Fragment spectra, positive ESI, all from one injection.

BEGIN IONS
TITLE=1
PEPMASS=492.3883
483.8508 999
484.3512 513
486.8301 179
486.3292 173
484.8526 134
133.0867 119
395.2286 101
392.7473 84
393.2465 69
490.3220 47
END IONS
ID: Tentative composition C26H54NO7+. This ion alone may not settle the call. Some main peaks are unassigned, so the spectrum may be mixed. Elutes at 6.6 min.

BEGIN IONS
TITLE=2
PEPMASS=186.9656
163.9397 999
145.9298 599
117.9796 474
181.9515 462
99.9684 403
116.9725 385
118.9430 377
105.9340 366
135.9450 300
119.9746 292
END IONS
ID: Reads as inorganic or metal-containing ion. (p = 0.80). Elutes at 9.9 min.

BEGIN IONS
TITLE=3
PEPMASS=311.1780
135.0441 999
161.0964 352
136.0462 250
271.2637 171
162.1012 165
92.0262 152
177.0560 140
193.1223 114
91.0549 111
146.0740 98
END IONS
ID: Fragments: 193.1223 C12H17O2+, 161.0964 C11H13O+, 135.0441 C8H7O2+. Tentative composition C19H23N2O2+. (p = 0.57). Elutes at 6.0 min.

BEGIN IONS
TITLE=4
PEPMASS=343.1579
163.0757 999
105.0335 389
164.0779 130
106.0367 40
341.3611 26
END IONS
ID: Fragments: 163.0757 C10H11O2+, 105.0335 C7H5O+. [M+H]+ of C20H22O5; probably Di(propylene glycol) dibenzoate, CC(COCC(C)OC(=O)c1ccccc1)OC(=O)c1ccccc1 or a near isomer. Class: Benzene and substituted derivatives. (p = 0.84). Elutes at 6.2 min.
Structure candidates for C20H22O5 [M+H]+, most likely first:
- Di(propylene glycol) dibenzoate, CC(COCC(C)OC(=O)c1ccccc1)OC(=O)c1ccccc1: 0.31
- 2-(2-benzoyloxypropoxy)propyl benzoate, CC(COC(=O)c1ccccc1)OCC(C)OC(=O)c1ccccc1: 0.11
- 3-(3-benzoyloxypropoxy)propyl benzoate, O=C(OCCCOCCCOC(=O)c1ccccc1)c1ccccc1: 0.10
- 2-(1-benzoyloxypropan-2-yloxy)propyl benzoate, CC(COC(=O)c1ccccc1)OC(C)COC(=O)c1ccccc1: 0.09
- other: 0.39

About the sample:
Organism: Homo sapiens
MS platform: maXis
Material: skin swab
Title: Topobiographical molecular analysis of human skin
